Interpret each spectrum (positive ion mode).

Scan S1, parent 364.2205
86.0958:6 = C5H12N+
120.0793:100
121.0820:8
146.1170:36 = C7H16NO2+
191.1162:19 = C11H15N2O+
219.1120:4 = C12H15N2O2+
ID: Ion C19H30N3O4+, likely [M+H]+ of C19H29N3O4; structure open. A better scan would help confirm this. Estimated probability 0.83. Retention 3.9 min.

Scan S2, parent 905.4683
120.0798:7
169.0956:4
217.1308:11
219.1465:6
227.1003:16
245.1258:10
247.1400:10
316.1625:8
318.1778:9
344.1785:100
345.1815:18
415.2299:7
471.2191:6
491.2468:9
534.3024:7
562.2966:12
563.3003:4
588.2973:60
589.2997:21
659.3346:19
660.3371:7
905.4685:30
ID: Ion C46H65N8O11+, likely [M+H]+ of C46H64N8O11; structure open. A better scan would help confirm this. Estimated probability 0.75. Retention 4.0 min.
Structure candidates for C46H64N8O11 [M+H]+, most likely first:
CC(NC(=O)C(N)C(C)C)C(=O)N1CCCC1C(=O)NC(Cc1ccccc1)C(=O)N1CCCC1C(=O)NC(CCC(=O)O)C(=O)NC(C(=O)NC(Cc1ccccc1)C(=O)O)C(C)C (23%)
CC(C)CC(NC(=O)CN)C(=O)N1CCCC1C(=O)NC(Cc1ccccc1)C(=O)N1CCCC1C(=O)NC(CCC(=O)O)C(=O)NC(C(=O)NC(Cc1ccccc1)C(=O)O)C(C)C (in silico) (3%)
something else (74%)

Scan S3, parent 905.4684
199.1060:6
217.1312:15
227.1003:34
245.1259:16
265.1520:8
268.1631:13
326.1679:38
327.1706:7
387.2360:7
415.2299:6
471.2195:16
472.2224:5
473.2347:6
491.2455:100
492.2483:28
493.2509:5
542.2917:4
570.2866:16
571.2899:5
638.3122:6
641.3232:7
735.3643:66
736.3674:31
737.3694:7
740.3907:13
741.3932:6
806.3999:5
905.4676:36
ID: Tentatively CC(NC(=O)C(N)C(C)C)C(=O)N1CCCC1C(=O)NC(Cc1ccccc1)C(=O)N1CCCC1C(=O)NC(CCC(=O)O)C(=O)NC(C(=O)NC(Cc1ccccc1)C(=O)O)C(C)C or a related isomer (C46H64N8O11, [M+H]+). A better scan would help confirm this. Estimated probability 0.51. Retention 4.1 min.
Structure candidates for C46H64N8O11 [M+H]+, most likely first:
CC(NC(=O)C(N)C(C)C)C(=O)N1CCCC1C(=O)NC(Cc1ccccc1)C(=O)N1CCCC1C(=O)NC(CCC(=O)O)C(=O)NC(C(=O)NC(Cc1ccccc1)C(=O)O)C(C)C (25%)
CC(C)CC(NC(=O)CN)C(=O)N1CCCC1C(=O)NC(Cc1ccccc1)C(=O)N1CCCC1C(=O)NC(CCC(=O)O)C(=O)NC(C(=O)NC(Cc1ccccc1)C(=O)O)C(C)C (in silico) (3%)
something else (72%)

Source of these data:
Organism or sample type: Mus musculus
MS platform: impact
Sample: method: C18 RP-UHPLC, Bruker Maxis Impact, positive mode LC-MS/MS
Keywords: GNPS, Metabolomics, mus musculus
Repository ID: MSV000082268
